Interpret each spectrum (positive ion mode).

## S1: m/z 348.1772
348.1788 100 precursor
255.0975 66 C11H15N2O5+ (loss of C3H11NO2)
211.1078 44 C10H15N2O3+
331.1505 41 C14H23N2O7+ (loss of NH3)
314.1108 40
289.1393 36 C12H21N2O6+ (loss of C2H5NO)
186.1001 30
288.1317 30 C12H20N2O6+•
270.1205 28 C12H18N2O5+•
164.9212 25
194.0816 24
332.1213 22
256.1013 22
156.9544 21
282.0851 21
269.1145 17 C12H17N2O5+ (loss of C2H9NO2)
136.0621 17
135.0442 16 C8H7O2+
134.0607 16 C8H8NO+
152.0706 16 C8H10NO2+
229.1183 16 C10H17N2O4+
317.1342 15 C13H21N2O7+ (loss of CH5N)
Result: Best ion formula, uncertain: C14H26N3O7+. This scan alone may not settle the call. RT = 67 s

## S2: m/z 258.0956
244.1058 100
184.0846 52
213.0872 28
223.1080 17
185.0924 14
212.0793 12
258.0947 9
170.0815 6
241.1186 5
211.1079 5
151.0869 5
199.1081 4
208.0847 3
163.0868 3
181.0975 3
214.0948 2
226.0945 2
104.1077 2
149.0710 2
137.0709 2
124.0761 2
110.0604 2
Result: The ion is C9H17NNaO6+. Another ion of the same compound would help confirm this. Some main peaks are unassigned, so the spectrum may be mixed. RT = 68 s

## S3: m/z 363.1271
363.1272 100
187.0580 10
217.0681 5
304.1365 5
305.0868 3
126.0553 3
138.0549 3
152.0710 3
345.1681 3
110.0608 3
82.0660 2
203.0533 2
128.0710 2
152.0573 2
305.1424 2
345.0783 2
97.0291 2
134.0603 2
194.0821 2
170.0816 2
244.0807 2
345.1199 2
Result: Best ion formula, uncertain: C13H24NaO10+. This scan alone may not settle the call. RT = 70 s

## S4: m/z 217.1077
155.0706 100 C8H11O3+ (loss of C2H6O2)
173.0813 74 C8H13O4+ (loss of C2H4O)
217.1045 68
111.0447 57 C6H7O2+
138.0553 47
126.0555 35
129.0551 32 C6H9O3+ (loss of C4H8O2)
84.0453 32
212.0079 27
181.9971 22
83.0501 20 C5H7O+
163.9867 18
101.0605 18 C5H9O2+
193.9970 17
116.0712 13
89.0606 12 C4H9O2+
96.0452 9
55.0553 9 C4H7+
140.0710 9
70.0661 9
98.0607 9
143.1183 8
Result: Best ion formula, uncertain: C10H17O5+. RT = 70 s

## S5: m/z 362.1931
362.1929 100 precursor
304.1391 37 C13H22NO7+ (loss of C2H6N2)
187.0582 24
138.0554 19 C7H8NO2+
345.1666 19 C15H25N2O7+ (loss of NH3)
303.1552 15 C13H23N2O6+ (loss of C2H5NO)
194.0815 15 C10H12NO3+
82.0660 14 C5H8N+
217.0683 13
305.0831 10
152.0705 9 C8H10NO2+
126.0555 9 C6H8NO2+
344.1826 9 C15H26N3O6+ (loss of H2O)
110.0607 9 C6H8NO+
134.0605 8 C8H8NO+
86.0609 8 C4H8NO+
128.0711 8 C6H10NO2+
124.0762 8 C7H10NO+
125.0601 7 C7H9O2+
168.0661 7 C8H10NO3+
345.1176 7
60.0454 7 C2H6NO+
Result: Likely formula C15H27N3O7 ([M+H]+, ion C15H28N3O7+). RT = 71 s

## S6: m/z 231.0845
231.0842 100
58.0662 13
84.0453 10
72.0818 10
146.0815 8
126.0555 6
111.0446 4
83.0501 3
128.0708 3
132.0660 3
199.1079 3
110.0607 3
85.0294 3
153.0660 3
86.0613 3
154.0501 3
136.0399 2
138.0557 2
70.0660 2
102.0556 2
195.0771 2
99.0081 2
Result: Fragments with one fitting formula: 138.0557 C7H8NO2+, 126.0555 C6H8NO2+, 110.0607 C6H8NO+, 102.0556 C4H8NO2+, 84.0453 C4H6NO+, 72.0818 C4H10N+, 70.0660 C4H8N+, 58.0662 C3H8N+. Commonly read as 84.0453 (glutamate or glutamine fragment), 70.0660 (proline immonium), though other structures fit. RT = 71 s

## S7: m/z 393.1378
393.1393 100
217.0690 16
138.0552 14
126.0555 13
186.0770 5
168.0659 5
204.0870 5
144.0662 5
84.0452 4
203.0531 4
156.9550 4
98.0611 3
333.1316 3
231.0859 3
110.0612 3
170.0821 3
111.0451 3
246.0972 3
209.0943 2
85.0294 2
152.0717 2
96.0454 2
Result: Neutral losses: C6H10O5 to 231.0859. Fragments with one fitting formula: 170.0821 C8H12NO3+, 152.0717 C8H10NO2+, 144.0662 C6H10NO3+, 111.0451 C6H7O2+, 110.0612 C6H8NO+, 98.0611 C5H8NO+, 96.0454 C5H6NO+, 85.0294 C4H5O2+, 84.0452 C4H6NO+. Commonly read as 84.0452 (glutamate or glutamine fragment), though other structures fit. RT = 72 s

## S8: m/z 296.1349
296.1346 100 precursor
158.0815 83 C7H12NO3+
148.0972 70 C6H14NO3+
74.0610 65 C3H8NO+
278.1236 52 C11H20NO7+ (loss of H2O)
204.0870 46 C8H14NO5+ (loss of C3H8O3)
102.0557 39 C4H8NO2+
130.0503 32 C5H8NO3+
130.0868 26 C6H12NO2+
264.1077 21 C10H18NO7+ (loss of CH4O)
144.0658 18 C6H10NO3+
116.0714 17 C5H10NO2+
85.0294 17 C4H5O2+
57.0345 17 C3H5O+
98.0608 17 C5H8NO+
103.0398 16 C4H7O3+
60.0454 15 C2H6NO+
246.0972 15 C10H16NO6+ (loss of CH6O2)
97.0294 15 C5H5O2+
58.0662 15 C3H8N+
176.0924 15 C7H14NO4+
260.1141 14 C11H18NO6+ (loss of 2 H2O)
Result: Likely formula C11H21NO8 ([M+H]+, ion C11H22NO8+). RT = 73 s

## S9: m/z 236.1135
138.0554 100 C7H8NO2+ (loss of C2H10O4)
126.0555 97 C6H8NO2+
84.0454 52 C4H6NO+
144.0659 41 C6H10NO3+ (loss of C3H8O3)
204.0870 22 C8H14NO5+ (loss of CH4O)
168.0658 19 C8H10NO3+ (loss of CH8O3)
186.0766 19 C8H12NO4+ (loss of CH6O2)
116.0713 17 C5H10NO2+
190.9537 16
98.0608 16 C5H8NO+
96.0452 14 C5H6NO+
60.0455 12 C2H6NO+
212.0078 11
97.0291 11 C5H5O2+
172.9422 10
60.0818 9 C3H10N+
74.0613 9 C3H8NO+
236.1104 9
175.0608 9 C7H11O5+ (loss of C2H7NO)
58.0660 8 C3H8N+
99.0447 7 C5H7O2+
127.0392 7 C6H7O3+
Result: [M+H]+ of C9H17NO6; a weak lead is Methyl 2-acetamido-2-deoxy-glucopyranoside, COC1OC(CO)C(O)C(O)C1NC(C)=O or something close to it. RT = 74 s

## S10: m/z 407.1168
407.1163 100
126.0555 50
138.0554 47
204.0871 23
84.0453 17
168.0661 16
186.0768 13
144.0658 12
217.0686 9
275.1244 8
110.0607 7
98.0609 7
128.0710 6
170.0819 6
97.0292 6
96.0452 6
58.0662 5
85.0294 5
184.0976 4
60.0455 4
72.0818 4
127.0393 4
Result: Fragments with one fitting formula: 144.0658 C6H10NO3+, 126.0555 C6H8NO2+, 110.0607 C6H8NO+, 98.0609 C5H8NO+, 97.0292 C5H5O2+, 96.0452 C5H6NO+, 85.0294 C4H5O2+, 84.0453 C4H6NO+, 72.0818 C4H10N+, 60.0455 C2H6NO+, 58.0662 C3H8N+. Commonly read as 84.0453 (glutamate or glutamine fragment), though other structures fit. RT = 75 s

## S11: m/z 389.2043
389.2029 100 precursor
330.1667 39 C14H24N3O6+ (loss of C2H5NO)
372.1758 24 C16H26N3O7+ (loss of NH3)
312.1560 24 C14H22N3O5+ (loss of C2H7NO2)
194.0814 15 C10H12NO3+
110.0608 14 C6H8NO+
97.0769 13 C5H9N2+
126.0556 12 C6H8NO2+
134.0605 12 C8H8NO+
109.0767 12 C6H9N2+
294.1460 12 C14H20N3O4+ (loss of C2H9NO3)
128.0711 11 C6H10NO2+
152.0713 11 C8H10NO2+
236.0930 11
82.0661 10 C5H8N+
111.0448 10 C6H7O2+
235.1084 9
138.0555 9 C7H8NO2+
151.0873 9 C8H11N2O+
84.0453 9 C4H6NO+
60.0454 9 C2H6NO+
168.0658 8 C8H10NO3+
Result: Best ion formula, uncertain: C16H29N4O7+. Another ion of the same compound would help confirm this. RT = 75 s

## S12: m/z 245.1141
245.1141 100 precursor
72.0818 39 C4H10N+
186.1004 19
230.0905 15 C9H14N2O5+•
200.0923 11 C9H14NO4+ (loss of CH3NO)
152.0712 7 C8H10NO2+ (loss of C2H7NO3)
210.0768 4 C10H12NO4+ (loss of H2O + NH3)
209.0928 4 C10H13N2O3+ (loss of 2 H2O)
138.0553 4 C7H8NO2+
126.0555 3 C6H8NO2+
182.0822 3 C9H12NO3+ (loss of CH5NO2)
168.0659 3 C8H10NO3+ (loss of C2H7NO2)
197.9925 3
154.0865 3 C8H12NO2+ (loss of C2H5NO3)
198.0770 3 C9H12NO4+ (loss of CH5NO)
70.0662 3 C4H8N+
84.0454 3 C4H6NO+
146.0818 2 C6H12NO3+ (loss of C4H5NO2)
228.0876 2 C10H14NO5+ (loss of NH3)
111.0450 2 C6H7O2+
184.0846 2
227.1038 2 C10H15N2O4+ (loss of H2O)
Result: Likely formula C10H16N2O5 ([M+H]+, ion C10H17N2O5+). RT = 76 s.
Possible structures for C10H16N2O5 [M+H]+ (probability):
27% Palythine, COC1=C(N)CC(O)(CO)CC1=NCC(=O)O
73% something else

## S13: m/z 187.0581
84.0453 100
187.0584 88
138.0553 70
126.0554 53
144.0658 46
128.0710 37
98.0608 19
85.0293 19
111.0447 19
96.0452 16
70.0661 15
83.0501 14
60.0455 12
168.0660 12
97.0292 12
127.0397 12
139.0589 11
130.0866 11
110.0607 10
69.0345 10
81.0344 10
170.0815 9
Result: Fragments with one fitting formula: 110.0607 C6H8NO+, 96.0452 C5H6NO+, 84.0453 C4H6NO+. Commonly read as 84.0453 (glutamate or glutamine fragment), though other structures fit. RT = 85 s

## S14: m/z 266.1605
266.1611 100 precursor
103.0397 16 C4H7O3+
73.0294 13 C3H5O2+
96.0452 11 C5H6NO+
88.0401 10 C3H6NO2+
248.1127 8
57.0346 8 C3H5O+
239.0443 7
128.0711 6 C6H10NO2+
126.0553 5 C6H8NO2+
156.0656 5
97.0294 5 C5H5O2+
174.0763 5
249.0302 5
206.1034 5 C8H16NO5+ (loss of C3H8O)
118.0508 5 C4H8NO3+
60.0455 5 C2H6NO+
127.0398 5 C6H7O3+
221.0346 5
75.0452 4 C3H7O2+
84.0454 4 C4H6NO+
85.0294 3 C4H5O2+
Result: Best ion formula, uncertain: C11H24NO6+. This scan alone may not settle the call. RT = 87 s.
Possible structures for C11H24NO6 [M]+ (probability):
17% C[N+](C)(C)CCOC1OC(CO)C(O)C(O)C1O
3% C[N+](C)(C)CCOCC1OC(O)C(O)C(O)C1O
80% something else

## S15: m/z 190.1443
132.1024 100 C6H14NO2+ (loss of C3H6O)
111.0447 47
88.0766 33 C4H10NO+
190.1441 23 precursor
116.0713 17 C5H10NO2+ (loss of C4H10O)
112.0479 12
99.0448 11 C5H7O2+ (loss of C4H13NO)
69.0345 11 C4H5O+
125.0603 10
87.0450 10 C4H7O2+
97.0291 9 C5H5O2+ (loss of C4H15NO)
85.0293 9 C4H5O2+
153.0549 9
83.0501 8 C5H7O+
141.0549 8
84.0454 8 C4H6NO+
71.0501 7 C4H7O+
158.1179 6 C8H16NO2+ (loss of CH4O)
112.0763 5 C6H10NO+ (loss of C3H10O2)
144.1022 5 C7H14NO2+ (loss of C2H6O)
58.0662 5 C3H8N+
72.0818 5 C4H10N+
Result: Best ion formula, uncertain: C9H20NO3+. RT = 88 s

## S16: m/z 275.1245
275.1250 100 precursor
260.1012 18 C10H16N2O6+•
138.0553 17 C7H8NO2+
110.0607 15 C6H8NO+
126.0556 13 C6H8NO2+
88.0766 12 C4H10NO+
215.1030 9 C9H15N2O4+ (loss of C2H4O2)
58.0662 9 C3H8N+
200.0784 8
98.0607 8 C5H8NO+
140.0707 8 C7H10NO2+
146.0819 8 C6H12NO3+
84.0453 8 C4H6NO+
70.0660 8 C4H8N+
152.0708 8 C8H10NO2+
60.0455 7 C2H6NO+
69.0343 7 C4H5O+
82.0660 7 C5H8N+
85.0293 6 C4H5O2+
83.0500 6 C5H7O+
257.1154 6 C11H17N2O5+ (loss of H2O)
128.0710 6 C6H10NO2+
Result: Best ion formula, uncertain: C11H19N2O6+. RT = 90 s

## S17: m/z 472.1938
209.0927 100 C10H13N2O3+
454.1828 67 C20H28N3O9+ (loss of H2O)
245.1141 59 C10H17N2O5+
472.1955 34 precursor
436.1721 25 C20H26N3O8+ (loss of 2 H2O)
164.0714 24 C9H10NO2+
165.1026 22 C9H13N2O+
227.1030 21 C10H15N2O4+
163.0867 20 C9H11N2O+
152.0711 15 C8H10NO2+
126.0555 14 C6H8NO2+
455.1877 14
259.1298 13 C11H19N2O5+
404.1452 12 C19H22N3O7+ (loss of CH8O3)
180.1026 12 C10H14NO2+
138.0554 12 C7H8NO2+
84.0453 12 C4H6NO+
132.1025 11 C6H14NO2+
246.0975 10 C10H16NO6+
224.0924 10 C11H14NO4+
166.0868 10 C9H12NO2+
86.0974 9 C5H12N+
Result: Best ion formula, uncertain: C20H30N3O10+. RT = 91 s

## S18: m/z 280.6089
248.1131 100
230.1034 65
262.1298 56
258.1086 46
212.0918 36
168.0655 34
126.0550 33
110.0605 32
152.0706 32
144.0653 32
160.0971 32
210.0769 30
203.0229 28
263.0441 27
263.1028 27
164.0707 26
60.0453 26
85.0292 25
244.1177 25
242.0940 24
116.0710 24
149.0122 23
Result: Fragments with one fitting formula: 60.0453 C2H6NO+. RT = 95 s

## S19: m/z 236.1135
138.0553 100 C7H8NO2+ (loss of C2H10O4)
126.0554 63 C6H8NO2+
119.0344 40 C4H7O4+
144.0658 36 C6H10NO3+ (loss of C3H8O3)
175.0604 31 C7H11O5+ (loss of C2H7NO)
101.0240 29 C4H5O3+
84.0453 25 C4H6NO+
168.0660 25 C8H10NO3+ (loss of CH8O3)
204.0870 23 C8H14NO5+ (loss of CH4O)
186.0763 23 C8H12NO4+ (loss of CH6O2)
98.0608 19 C5H8NO+
57.0346 14 C3H5O+
60.0455 10 C2H6NO+
146.0602 10 C9H8NO+ (loss of H10O5)
190.9535 10
96.0452 9 C5H6NO+
116.0709 9 C5H10NO2+
87.0084 8 C3H3O3+
115.0395 8 C5H7O3+
127.0391 8 C6H7O3+
118.0507 8 C4H8NO3+
218.1021 7 C9H16NO5+ (loss of H2O)
Result: [M+H]+ of C9H17NO6; a weak lead is Methyl 2-acetamido-2-deoxy-glucopyranoside, COC1OC(CO)C(O)C(O)C1NC(C)=O or something close to it. RT = 96 s

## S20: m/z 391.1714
391.1711 100 precursor
149.0235 33 C8H5O3+
259.1293 16 C11H19N2O5+
245.1132 9 C10H17N2O5+
126.0550 8 C6H8NO2+
138.0546 6 C7H8NO2+
333.1306 6 C13H21N2O8+ (loss of C3H6O)
213.0874 6 C9H13N2O4+
170.0809 5 C8H12NO3+
223.1072 5
128.0708 5 C6H10NO2+
71.0863 5 C5H11+
127.0326 4
84.0451 4 C4H6NO+
110.0603 4 C6H8NO+
96.0450 3 C5H6NO+
152.0711 3 C8H10NO2+
244.1059 3 C10H16N2O5+•
167.0340 3 C8H7O4+
111.0444 3 C6H7O2+
57.0707 3 C4H9+
72.0815 3 C4H10N+
Result: Likely formula C16H26N2O9 ([M+H]+, ion C16H27N2O9+). RT = 98 s

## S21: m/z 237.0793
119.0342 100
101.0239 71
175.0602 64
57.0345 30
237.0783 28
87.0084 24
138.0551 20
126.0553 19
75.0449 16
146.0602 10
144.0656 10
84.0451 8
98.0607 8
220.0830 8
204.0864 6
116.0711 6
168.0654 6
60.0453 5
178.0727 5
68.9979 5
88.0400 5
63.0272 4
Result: Fragments with one fitting formula: 101.0239 C4H5O3+, 98.0607 C5H8NO+, 87.0084 C3H3O3+, 84.0451 C4H6NO+, 75.0449 C3H7O2+, 57.0345 C3H5O+. Formula candidates: C9H17O5S+, score 0.28. RT = 99 s

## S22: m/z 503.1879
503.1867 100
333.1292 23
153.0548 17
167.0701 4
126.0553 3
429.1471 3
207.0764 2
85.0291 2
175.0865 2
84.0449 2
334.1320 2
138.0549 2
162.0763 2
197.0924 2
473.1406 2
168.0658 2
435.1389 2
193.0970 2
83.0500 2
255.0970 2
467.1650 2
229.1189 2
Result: Fragments with one fitting formula: 85.0291 C4H5O2+, 84.0449 C4H6NO+, 83.0500 C5H7O+. Formula candidates: C21H31N2O12+, score 0.45. RT = 100 s

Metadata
Source given for the study: environmental samples
Study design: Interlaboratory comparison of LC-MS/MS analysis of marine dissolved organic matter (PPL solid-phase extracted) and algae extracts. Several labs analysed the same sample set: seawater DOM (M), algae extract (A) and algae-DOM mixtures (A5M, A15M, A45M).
Sample: material: marine dissolved organic matter, PPL extract; method: laboratory 12; extract: PPL solid-phase extraction
Data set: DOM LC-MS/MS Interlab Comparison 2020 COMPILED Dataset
